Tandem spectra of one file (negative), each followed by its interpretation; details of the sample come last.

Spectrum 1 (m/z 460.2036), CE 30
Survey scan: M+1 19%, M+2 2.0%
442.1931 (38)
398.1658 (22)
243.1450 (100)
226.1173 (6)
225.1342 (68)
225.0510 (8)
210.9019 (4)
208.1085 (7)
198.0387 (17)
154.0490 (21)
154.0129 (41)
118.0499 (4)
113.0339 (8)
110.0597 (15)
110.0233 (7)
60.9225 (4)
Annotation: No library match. Tentative formulas, best first: C18H30N5O9- (score 0.33, explains 94%). Fragments with one fitting formula: 154.0129 C6H4NO4-, 113.0339 C4H5N2O2-, 110.0233 C5H4NO2-. Eluted at 532 s.

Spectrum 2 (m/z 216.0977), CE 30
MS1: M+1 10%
216.0977 (62) (precursor)
199.0717 (7) (C8H11N2O4-)
155.0812 (12) (C7H11N2O2-)
154.0972 (11) (C7H12N3O-)
127.0499 (7) (C5H7N2O2-)
101.0707 (6) (C4H9N2O-)
88.0388 (100) (C3H6NO2-)
70.0283 (5) (C3H4NO-)
58.0283 (2)
Annotation: Tentatively H-Gln-Ala-OH, CC(NC(=O)C(N)CCC(N)=O)C(=O)O or a related isomer (C8H15N3O4, [M-H]-). Likely class: Carboxylic acids and derivatives. Eluted at 532 s.
Structure candidates for C8H15N3O4 [M-H]-, most likely first: H-Gln-Ala-OH, CC(NC(=O)C(N)CCC(N)=O)C(=O)O (68%); 2,4-diamino-2-(3-amino-3-oxopropyl)-3-oxopentanoic acid, CC(N)C(=O)C(N)(CCC(N)=O)C(=O)O (3%); none of these (29%)

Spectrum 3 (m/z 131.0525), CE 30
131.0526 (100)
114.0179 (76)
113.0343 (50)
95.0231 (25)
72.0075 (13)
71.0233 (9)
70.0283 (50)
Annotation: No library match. Formula: undetermined. The spectrum may be mixed. Eluted at 533 s.

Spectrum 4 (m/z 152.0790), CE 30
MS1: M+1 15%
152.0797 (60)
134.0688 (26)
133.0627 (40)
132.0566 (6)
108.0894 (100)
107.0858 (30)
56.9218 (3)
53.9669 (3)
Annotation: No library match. Formula: undetermined. Mass differences fit H2O to 134.0688, CO2 to 108.0894. Eluted at 533 s.

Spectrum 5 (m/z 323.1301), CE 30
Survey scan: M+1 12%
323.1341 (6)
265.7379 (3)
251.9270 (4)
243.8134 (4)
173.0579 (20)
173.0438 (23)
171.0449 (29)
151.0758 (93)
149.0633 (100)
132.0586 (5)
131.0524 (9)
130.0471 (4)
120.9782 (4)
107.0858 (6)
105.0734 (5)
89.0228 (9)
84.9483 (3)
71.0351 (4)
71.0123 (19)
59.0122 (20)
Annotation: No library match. Tentative formulas, best first: C11H24N4O3PS- (score 0.09, explains 86%). Fragments with one fitting formula: 107.0858 C8H11-, 89.0228 C3H5O3-, 71.0123 C3H3O2-, 59.0122 C2H3O2-. Eluted at 533 s.

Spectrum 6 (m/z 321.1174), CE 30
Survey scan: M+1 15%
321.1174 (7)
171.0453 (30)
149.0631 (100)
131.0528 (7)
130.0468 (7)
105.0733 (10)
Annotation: Best ion formula, uncertain: C12H18N4NaO5-. This ion alone may not settle the call. Some main peaks are unassigned, so the spectrum may be mixed. Eluted at 534 s.

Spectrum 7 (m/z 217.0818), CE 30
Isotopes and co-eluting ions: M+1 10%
217.0823 (15) (precursor)
199.0713 (51) (C8H11N2O4-)
173.0923 (5) (C7H13N2O3-)
171.0450 (8)
155.0811 (27) (C7H11N2O2-)
149.0632 (18)
129.1019 (7) (C6H13N2O-)
128.0335 (11) (C5H6NO3-)
127.0497 (2)
100.0389 (2)
99.0549 (2)
88.0388 (100) (C3H6NO2-)
Annotation: Likely Alanine glutamate, CC(N)C(=O)NC(CCC(=O)O)C(=O)O or a close isomer (C8H14N2O5, [M-H]-). Likely class: Carboxylic acids and derivatives. Eluted at 534 s.
Structure candidates for C8H14N2O5 [M-H]-, most likely first: Alanine glutamate, CC(N)C(=O)NC(CCC(=O)O)C(=O)O (74%); none of these (26%)

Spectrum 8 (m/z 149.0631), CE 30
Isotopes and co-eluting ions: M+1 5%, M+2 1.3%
149.0630 (24) (precursor)
131.0525 (21) (C6H11OS-)
130.0463 (25)
105.0733 (100) (C5H13S-)
Annotation: Best ion formula, uncertain: C6H13O2S-. A better scan would help confirm this. Eluted at 535 s.

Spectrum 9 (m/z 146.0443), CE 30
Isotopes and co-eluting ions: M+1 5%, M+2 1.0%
146.0442 (20) (precursor)
128.0337 (44) (C5H6NO3-)
104.8636 (2)
102.0545 (100) (C4H8NO2-)
55.9553 (2)
Annotation: [M-H]- of C5H9NO4; best candidate, uncertain: glutamic acid, NC(CCC(=O)O)C(=O)O. Likely class: Carboxylic acids and derivatives. Eluted at 535 s.
Structure candidates for C5H9NO4 [M-H]-, most likely first: glutamic acid, NC(CCC(=O)O)C(=O)O (63%); threo-beta-Methylaspartic acid, CC(C(=O)O)C(N)C(=O)O (5%); none of these (32%)

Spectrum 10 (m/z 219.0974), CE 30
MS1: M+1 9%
219.0975 (14) (precursor)
191.0551 (3)
175.0710 (22) (C6H11N2O4-)
173.0440 (7) (C7H9O5-)
157.0607 (5) (C6H9N2O3-)
151.0760 (2)
131.0446 (100) (C4H7N2O3-)
118.0492 (5) (C4H8NO3-)
93.0329 (2)
87.0548 (13) (C3H7N2O-)
74.0232 (19) (C2H4NO2-)
Annotation: Tentatively threonyl-threonine, CC(O)C(N)C(=O)NC(C(=O)O)C(C)O or a related isomer (C8H16N2O5, [M-H]-). Likely class: Carboxylic acids and derivatives. Eluted at 535 s.
Structure candidates for C8H16N2O5 [M-H]-, most likely first: threonyl-threonine, CC(O)C(N)C(=O)NC(C(=O)O)C(C)O (70%); none of these (30%)

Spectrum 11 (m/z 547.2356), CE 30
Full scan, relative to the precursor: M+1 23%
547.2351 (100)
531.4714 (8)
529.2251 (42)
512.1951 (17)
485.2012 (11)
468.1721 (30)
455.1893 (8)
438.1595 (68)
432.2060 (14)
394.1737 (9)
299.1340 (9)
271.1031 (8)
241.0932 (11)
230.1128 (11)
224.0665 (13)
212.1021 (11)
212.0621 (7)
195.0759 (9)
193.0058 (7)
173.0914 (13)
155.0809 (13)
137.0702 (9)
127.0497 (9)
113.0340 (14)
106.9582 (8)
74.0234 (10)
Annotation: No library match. Formula: undetermined. Mass differences fit H2O + NH3 to 512.1951. Fragments with one fitting formula: 127.0497 C5H7N2O2-, 113.0340 C4H5N2O2-, 74.0234 C2H4NO2-. Eluted at 536 s.

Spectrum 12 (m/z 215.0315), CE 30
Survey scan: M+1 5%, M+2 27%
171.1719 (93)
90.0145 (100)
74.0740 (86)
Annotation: Best ion formula, uncertain: C5H12O7P-. Eluted at 537 s.

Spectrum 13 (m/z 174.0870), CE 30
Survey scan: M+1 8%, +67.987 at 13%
131.0810 (100) (C5H11N2O2-)
Annotation: Likely formula C6H13N3O3 ([M-H]-, ion C6H12N3O3-). A better scan would help confirm this. Eluted at 537 s.
Structure candidates for C6H13N3O3 [M-H]-, most likely first: Citrulline, NC(=O)NCCCC(N)C(=O)O (28%); 5-amino-2-(carbamoylamino)pentanoic acid, NCCCC(NC(N)=O)C(=O)O (3%); none of these (69%)

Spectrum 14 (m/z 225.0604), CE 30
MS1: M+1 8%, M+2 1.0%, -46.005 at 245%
201.1181 (22)
179.0548 (100) (C6H11O6-)
172.6319 (11)
97.2376 (10)
95.2100 (12)
86.6670 (11)
68.3677 (10)
58.7088 (10)
Annotation: Best ion formula, uncertain: C7H13O8-. A better scan would help confirm this. Eluted at 540 s.

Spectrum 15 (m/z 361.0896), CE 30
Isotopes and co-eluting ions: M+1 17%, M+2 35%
361.0885 (89) (precursor)
325.1124 (100) (C12H21O10-)
319.8231 (25)
312.2427 (20)
89.0233 (23) (C3H5O3-)
59.0121 (22) (C2H3O2-)
Annotation: Best ion formula, uncertain: C12H22ClO10-. Eluted at 543 s.
Structure candidates for C12H22O10 [M+Cl]-, most likely first: Neohesperidose, CC1OC(OC2C(O)OC(CO)C(O)C2O)C(O)C(O)C1O (30%); none of these (70%)

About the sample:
Source: Homo sapiens
Instrument: Thermo Q Exactive Plus Orbitrap
Study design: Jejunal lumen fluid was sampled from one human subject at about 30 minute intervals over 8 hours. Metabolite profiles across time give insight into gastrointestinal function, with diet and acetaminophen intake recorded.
Sample: time: time point 16; material: jejunum lumen supernatant; method: HILIC, negative mode; factor: Time point 16
Data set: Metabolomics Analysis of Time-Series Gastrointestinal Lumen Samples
